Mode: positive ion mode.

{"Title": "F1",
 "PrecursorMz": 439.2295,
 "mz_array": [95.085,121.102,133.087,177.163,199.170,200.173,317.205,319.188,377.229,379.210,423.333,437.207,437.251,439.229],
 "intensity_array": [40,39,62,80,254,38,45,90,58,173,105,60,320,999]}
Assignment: C21H36NaO8+; most likely C21H36O8 as [M+Na]+. No structure assigned. Class: Carboxylic acids and derivatives. Confidence 0.88. Observed at 5.7 min.
Possible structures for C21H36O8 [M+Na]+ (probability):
- [(2S,3S,4R)-2,3,4-triacetyloxytridecyl] acetate, CCCCCCCCCC(OC(C)=O)C(OC(C)=O)C(COC(C)=O)OC(C)=O, p=0.16
- [7-acetyloxy-4,4-bis(3-acetyloxypropyl)heptyl] acetate, CC(=O)OCCCC(CCCOC(C)=O)(CCCOC(C)=O)CCCOC(C)=O, p=0.09
- none of these, p=0.75
Fragment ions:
- 439.229 precursor
- 377.229 C20H34NaO5+ loss of CH2O3
- 199.170 C12H23O2+
- 177.163 C13H21+
- 133.087 C6H13O3+
- 121.102 C9H13+
- 95.085 C7H11+

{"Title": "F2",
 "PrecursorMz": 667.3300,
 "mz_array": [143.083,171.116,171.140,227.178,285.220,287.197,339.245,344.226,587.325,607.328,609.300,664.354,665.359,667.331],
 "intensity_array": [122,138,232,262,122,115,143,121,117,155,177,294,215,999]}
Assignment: Ion formula probably C32H52NaO13+. A better scan would help confirm this. Observed at 5.7 min.

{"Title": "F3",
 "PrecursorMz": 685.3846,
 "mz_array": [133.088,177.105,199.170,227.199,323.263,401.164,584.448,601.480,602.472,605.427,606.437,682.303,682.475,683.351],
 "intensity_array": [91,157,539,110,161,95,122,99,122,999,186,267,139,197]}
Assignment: Precursor loses SO3 to 605.427. No formula scored well. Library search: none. Observed at 5.7 min.

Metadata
Organism or sample type: Homo sapiens
Acquired on: maXis
Study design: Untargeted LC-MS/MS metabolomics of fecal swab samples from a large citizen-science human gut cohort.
Material: feces
Extract: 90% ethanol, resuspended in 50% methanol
Clinical group: unhealthy (not otherwise specified)
Dataset: AmericanGut3K dataset
Keywords: Fecal
